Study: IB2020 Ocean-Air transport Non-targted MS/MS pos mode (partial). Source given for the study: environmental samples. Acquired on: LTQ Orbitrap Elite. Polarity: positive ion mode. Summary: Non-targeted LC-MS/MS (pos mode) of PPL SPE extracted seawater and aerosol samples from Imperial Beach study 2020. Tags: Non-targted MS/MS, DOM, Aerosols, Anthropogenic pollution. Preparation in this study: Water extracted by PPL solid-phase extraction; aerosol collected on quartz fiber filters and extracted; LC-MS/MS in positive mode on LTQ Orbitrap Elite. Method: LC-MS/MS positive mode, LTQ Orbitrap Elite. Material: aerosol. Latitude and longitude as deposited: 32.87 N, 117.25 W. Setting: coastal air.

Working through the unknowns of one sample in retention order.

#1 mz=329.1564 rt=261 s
329.1547 100 precursor
255.1197 99 C11H20NaO5+ loss of C3H6O2
183.0623 42 C7H12NaO4+
137.0570 40 C6H10NaO2+
197.0780 33 C8H14NaO4+
181.0832 23 C8H14NaO3+
123.0413 23 C5H8NaO2+
138.0648 7
239.0884 6 C10H16NaO5+ loss of C4H10O2
125.0206 6 C4H6NaO3+
Likely formula C14H26O7 ([M+Na]+, ion C14H26NaO7+). This scan alone may not settle the call.

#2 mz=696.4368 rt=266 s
89.0593 100 C4H9O2+ (*CCOCCO)
133.0855 88 C6H13O3+ (*CCOCCOCCO)
87.0437 16 C4H7O2+
177.1117 16 C8H17O4+ (*CCOCCOCCOCCO)
131.0699 7 C6H11O3+
107.0696 7 C4H11O3+ (*OCCOCCO)
175.0950 4
117.0908 3
130.0857 2
[M+NH4]+ of C30H62O16, probably HO-PEG15-OH, OCCOCCOCCOCCOCCOCCOCCOCCOCCOCCOCCOCCOCCOCCOCCO.
Chance of each structure for C30H62O16 [M+NH4]+: HO-PEG15-OH, OCCOCCOCCOCCOCCOCCOCCOCCOCCOCCOCCOCCOCCOCCOCCO, p=89% | not listed, p=11%

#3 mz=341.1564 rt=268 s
341.1553 100 precursor
209.0778 27 C9H14NaO4+
183.0622 22 C7H12NaO4+
181.0830 4 C8H14NaO3+
197.1144 4 C9H18NaO3+
253.1766 3 C13H26NaO3+ loss of C2O4
193.1181 3
138.0647 3
323.1438 2
235.1300 2 C12H20NaO3+
Likely formula C15H26O7 ([M+Na]+, ion C15H26NaO7+).

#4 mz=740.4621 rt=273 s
89.0592 100 C4H9O2+ (*CCOCCO)
133.0854 89 C6H13O3+ (*CCOCCOCCO)
177.1115 20 C8H17O4+ (*CCOCCOCCOCCO)
87.0435 17 C4H7O2+
107.0698 8 C4H11O3+ (*OCCOCCO)
131.0699 6 C6H11O3+
175.0957 4 C8H15O4+
117.0905 4
130.0852 3
[M+NH4]+ of C32H66O17, probably HO-PEG16-OH, OCCOCCOCCOCCOCCOCCOCCOCCOCCOCCOCCOCCOCCOCCOCCOCCO.
Chance of each structure for C32H66O17 [M+NH4]+: HO-PEG16-OH, OCCOCCOCCOCCOCCOCCOCCOCCOCCOCCOCCOCCOCCOCCOCCOCCO, p=83% | not listed, p=17%

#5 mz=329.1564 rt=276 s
329.1571 100 precursor
255.1196 40 C11H20NaO5+ loss of C3H6O2
183.0622 17 C7H12NaO4+
137.0569 13 C6H10NaO2+
197.0780 8 C8H14NaO4+
123.0414 5 C5H8NaO2+
181.0833 4 C8H14NaO3+
239.0882 4 C10H16NaO5+ loss of C4H10O2
95.0462 3 C4H8NaO+
165.0520 3 C7H10NaO3+
Best ion formula, uncertain: C14H26NaO7+. This scan alone may not settle the call.

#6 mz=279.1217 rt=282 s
279.1203 100 precursor
261.1107 2 C15H17O4+ loss of H2O
211.0585 2 C10H11O5+ loss of C5H8
233.1159 2 C14H17O3+ loss of CH2O2
219.0997 1
261.1470 1
219.0655 1
247.0600 1
233.1528 1
191.0693 1 C11H11O3+ loss of C4H8O2
Best ion formula, uncertain: C15H19O5+. This ion alone may not settle the call.

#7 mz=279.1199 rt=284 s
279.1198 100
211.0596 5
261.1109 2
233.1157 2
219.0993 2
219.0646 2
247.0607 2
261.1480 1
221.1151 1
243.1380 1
Mass differences fit C2H4O2 to 219.0993. No confident formula. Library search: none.

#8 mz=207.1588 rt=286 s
89.0592 100 C4H9O2+
133.0854 27 C6H13O3+ loss of C4H10O
151.0961 25 C6H15O4+ loss of C4H8
101.0956 17 C6H13O+
107.0698 11 C4H11O3+
189.0901 10
161.0953 9
189.1269 9
149.0952 9
165.0905 8
Tentatively Triethylene glycol monobutyl ether, CCCCOCCOCCOCCO (C10H22O4, [M+H]+). Class: Organooxygen compounds.
Chance of each structure for C10H22O4 [M+H]+: Triethylene glycol monobutyl ether, CCCCOCCOCCOCCO, p=64% | not listed, p=36%

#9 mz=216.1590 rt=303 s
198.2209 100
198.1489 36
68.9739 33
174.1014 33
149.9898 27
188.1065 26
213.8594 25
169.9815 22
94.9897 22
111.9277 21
Best ion formula, uncertain: C11H22NO3+.

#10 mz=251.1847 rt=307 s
191.1037 100
89.0592 98 C4H9O2+
133.0854 42 C6H13O3+
101.0954 14 C6H13O+
233.1523 14
145.1218 14 C8H17O2+
195.1219 12 C8H19O5+ loss of C4H8
107.0697 11 C4H11O3+
233.1163 10
191.0708 7
The ion is C12H27O5+.

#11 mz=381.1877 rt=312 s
381.1876 100 precursor
267.1192 32 C12H20NaO5+
209.0775 30 C9H14NaO4+
181.0825 12 C8H14NaO3+
123.0411 11 C5H8NaO2+
179.1034 9 C9H16NaO2+
137.0568 8 C6H10NaO2+
223.0934 7 C10H16NaO4+
195.0986 6 C9H16NaO3+
323.1456 6 C15H24NaO6+ loss of C3H6O
Likely formula C18H30O7 ([M+Na]+, ion C18H30NaO7+).

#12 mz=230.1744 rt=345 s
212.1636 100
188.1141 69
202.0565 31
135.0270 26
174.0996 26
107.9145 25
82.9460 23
The ion is C12H24NO3+.

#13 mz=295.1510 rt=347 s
295.1505 100 precursor
277.1400 30 C14H22NaO4+ loss of H2O
179.1036 17 C9H16NaO2+
123.0411 15 C5H8NaO2+
223.0932 9 C10H16NaO4+ loss of C4H8O
221.1145 3 C11H18NaO3+ loss of C3H6O2
235.1297 3 C12H20NaO3+ loss of C2H4O2
263.1244 3 C13H20NaO4+ loss of CH4O
207.1352 3 C11H20NaO2+ loss of C3H4O3
177.0879 2 C9H14NaO2+
Best ion formula, uncertain: C14H24NaO5+.

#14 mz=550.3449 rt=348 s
550.3441 100 precursor
363.2241 42 C18H32N2NaO4+
364.2273 8
Best ion formula, uncertain: C27H49N3NaO7+.

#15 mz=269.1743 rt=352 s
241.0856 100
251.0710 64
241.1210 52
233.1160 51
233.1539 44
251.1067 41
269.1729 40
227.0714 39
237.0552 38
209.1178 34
Best ion formula, uncertain: C15H25O4+.

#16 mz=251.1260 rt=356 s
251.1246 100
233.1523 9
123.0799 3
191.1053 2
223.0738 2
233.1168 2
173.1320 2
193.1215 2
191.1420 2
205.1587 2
Likely formula C12H20O4 ([M+Na]+, ion C12H20NaO4+).

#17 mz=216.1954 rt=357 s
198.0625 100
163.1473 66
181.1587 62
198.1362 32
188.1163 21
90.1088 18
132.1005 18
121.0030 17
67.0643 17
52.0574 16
The ion is C12H26NO2+.

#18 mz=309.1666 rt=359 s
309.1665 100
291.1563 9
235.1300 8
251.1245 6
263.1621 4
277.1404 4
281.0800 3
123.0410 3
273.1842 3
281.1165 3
Mass differences fit H2O to 291.1563, CH4O to 277.1404, CH2O2 to 263.1621. Formula candidates: C15H26NaO5+, score 0.17. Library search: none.

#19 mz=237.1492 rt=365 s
237.1470 100 precursor
219.1374 51 C14H19O2+ loss of H2O
121.1009 15 C9H13+
159.1164 13 C12H15+ loss of C2H6O3
111.0438 13 C6H7O2+
177.1267 11 C12H17O+ loss of C2H4O2
191.1423 11 C13H19O+ loss of CH2O2
179.1061 10 C11H15O2+ loss of C3H6O
201.1270 9 C14H17O+ loss of 2 H2O
101.0230 8 C4H5O3+
Likely formula C14H20O3 ([M+H]+, ion C14H21O3+).

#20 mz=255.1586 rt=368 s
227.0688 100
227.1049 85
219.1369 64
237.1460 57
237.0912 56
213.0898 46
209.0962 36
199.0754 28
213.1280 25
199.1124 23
The ion is C14H23O4+. This scan alone may not settle the call.

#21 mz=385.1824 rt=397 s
255.1195 100 C11H20NaO5+
139.0727 40 C6H12NaO2+
137.0573 37 C6H10NaO2+
123.0412 33 C5H8NaO2+
183.0621 22 C7H12NaO4+
255.1561 19 C12H24NaO4+
198.1485 18
197.1142 17 C9H18NaO3+
181.0831 16 C8H14NaO3+
197.0778 15 C8H14NaO4+
Best ion formula, uncertain: C17H30NaO8+.

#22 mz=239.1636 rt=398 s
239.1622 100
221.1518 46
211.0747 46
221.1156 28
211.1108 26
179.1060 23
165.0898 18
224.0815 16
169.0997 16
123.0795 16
Likely formula C14H22O3 ([M+H]+, ion C14H23O3+).

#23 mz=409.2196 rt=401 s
409.2182 100 precursor
349.1986 16
377.1941 14
237.1091 12 C11H18NaO4+
223.0941 10 C10H16NaO4+
349.1623 9 C17H26NaO6+ loss of C3H8O
335.1831 8
193.0836 8 C9H14NaO3+
209.0780 8 C9H14NaO4+
177.0893 7
Best ion formula, uncertain: C20H34NaO7+. This spectrum alone may not be enough to confirm it.

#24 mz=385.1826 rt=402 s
255.1199 100 C11H20NaO5+
123.0413 21 C5H8NaO2+
385.1827 19 precursor
137.0570 16 C6H10NaO2+
121.0622 13 C6H10NaO+
183.0624 13 C7H12NaO4+
285.1302 12 C12H22NaO6+
196.0703 10
197.0783 9 C8H14NaO4+
179.1043 7 C9H16NaO2+
Likely formula C17H30O8 ([M+Na]+, ion C17H30NaO8+).

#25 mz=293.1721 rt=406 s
293.1713 100 precursor
205.1555 17 C12H22NaO+ loss of C3H4O3
275.1608 16 C15H24NaO3+ loss of H2O
231.1711 4 C14H24NaO+ loss of CH2O3
247.1666 4 C14H24NaO2+ loss of CH2O2
265.0837 2
275.2002 2
233.0800 1
123.0806 1 C8H11O+
261.1114 1
Likely formula C15H26O4 ([M+Na]+, ion C15H26NaO4+).

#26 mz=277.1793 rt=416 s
277.1794 100 precursor
231.1741 56 C16H23O+ loss of CH2O2
123.0802 16 C8H11O+
213.1636 14 C16H21+ loss of CH2O2 + H2O
109.0645 6 C7H9O+
121.1010 5 C9H13+
167.1065 5 C10H15O2+
259.1690 4 C17H23O2+ loss of H2O
97.0646 3 C6H9O+
149.0960 3 C10H13O+
Tentatively 13-Keto-8(14)-Podocarpen-18-oic acid, CC1(C(=O)O)CCCC2(C)C3CCC(=O)C=C3CCC12 (C17H24O3, [M+H]+).
Chance of each structure for C17H24O3 [M+H]+: 13-Keto-8(14)-Podocarpen-18-oic acid, CC1(C(=O)O)CCCC2(C)C3CCC(=O)C=C3CCC12, p=59% | CC1(C(=O)O)CCC2C(CCC3=CC(=O)CCC32C)C1, p=4% | CC(C)=C1CC(C)(C(=O)O)C23CCCC12CC(=O)CC3, p=3% | not listed, p=34%

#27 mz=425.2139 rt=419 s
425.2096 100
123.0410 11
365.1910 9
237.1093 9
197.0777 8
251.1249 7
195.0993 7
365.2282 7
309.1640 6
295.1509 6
Formula candidates: C20H34NaO8+, score 0.21. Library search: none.

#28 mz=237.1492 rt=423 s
237.1456 100 precursor
219.1373 46 C14H19O2+ loss of H2O
159.1166 15 C12H15+ loss of C2H6O3
179.1062 14 C11H15O2+ loss of C3H6O
177.1271 13 C12H17O+ loss of C2H4O2
85.0279 13 C4H5O2+
191.1426 12 C13H19O+ loss of CH2O2
219.1734 11
137.0955 11 C9H13O+
177.0908 10 C11H13O2+ loss of C3H8O
Likely formula C14H20O3 ([M+H]+, ion C14H21O3+).
Chance of each structure for C14H20O3 [M+H]+: CC(=O)C=C(C)C12OOC(C=C1C)CC2(C)C, p=39% | CC(=O)C=C(C)C12OC1(C)C1OC1CC2(C)C, p=7% | CC(=O)C=CC12OC1(C)C1(CCC2(C)C)CO1, p=5% | not listed, p=49%

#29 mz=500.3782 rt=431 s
117.0906 100 C6H13O2+
59.0488 67 C3H7O+
175.1323 32 C9H19O3+
115.0750 9 C6H11O2+
233.1794 8
99.0802 4 C6H11O+
101.0954 4
57.0332 3
135.1020 2
[M+NH4]+ of C24H50O9, probably PPG (8), CC(O)COC(C)COC(C)COC(C)COC(C)COC(C)COC(C)COC(C)CO.
Chance of each structure for C24H50O9 [M+NH4]+: PPG (8), CC(O)COC(C)COC(C)COC(C)COC(C)COC(C)COC(C)COC(C)CO, p=71% | CC(O)COC(C)COC(C)COC(C)COCC(C)OCC(C)OCC(C)OCC(C)O, p=6% | not listed, p=23%

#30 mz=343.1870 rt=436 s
325.2109 100
143.0099 71 C2H8O5P+
311.1955 49
243.0984 43 C8H20O6P+
98.9836 30 H4O4P+
101.0956 28 C6H13O+
83.0850 21 C6H11+
199.0723 20 C6H16O5P+
124.9993 17 C2H6O4P+
219.1367 16
The ion is C14H32O7P+.

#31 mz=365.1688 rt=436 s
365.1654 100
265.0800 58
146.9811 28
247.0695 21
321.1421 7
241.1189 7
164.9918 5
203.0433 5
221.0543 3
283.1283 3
Formula candidates: C14H31NaO7P+, score 0.34. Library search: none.

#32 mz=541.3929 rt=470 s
117.0904 100 C6H13O2+
59.0496 90 C3H7O+
123.0410 20
175.1320 19 C9H19O3+
59.0466 18
181.0824 17
195.0994 17
115.0747 17 C6H11O2+
295.1503 12
193.0833 12
Likely PPG (9), CC(O)COC(C)COC(C)COC(C)COC(C)COC(C)COC(C)COC(C)COC(C)CO or a close isomer (C27H56O10, [M+H]+).
Chance of each structure for C27H56O10 [M+H]+: PPG (9), CC(O)COC(C)COC(C)COC(C)COC(C)COC(C)COC(C)COC(C)COC(C)CO, p=43% | not listed, p=57%

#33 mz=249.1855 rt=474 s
249.1837 100 precursor
95.0487 14 C6H7O+
231.1735 12 C16H23O+ loss of H2O
221.1893 12 C15H25O+ loss of CO
189.1632 12 C14H21+ loss of C2H4O2
203.1788 10 C15H23+ loss of CH2O2
213.1630 9 C16H21+ loss of 2 H2O
163.1474 7 C12H19+ loss of C4H6O2
231.1368 6
147.1161 6 C11H15+
Likely formula C16H24O2 ([M+H]+, ion C16H25O2+).

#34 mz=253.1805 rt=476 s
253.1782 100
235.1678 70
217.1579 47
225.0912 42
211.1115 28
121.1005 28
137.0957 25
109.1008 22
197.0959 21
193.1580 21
Fragments with one fitting formula: 137.0957 C9H13O+, 121.1005 C9H13+, 109.1008 C8H13+. No confident formula. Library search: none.
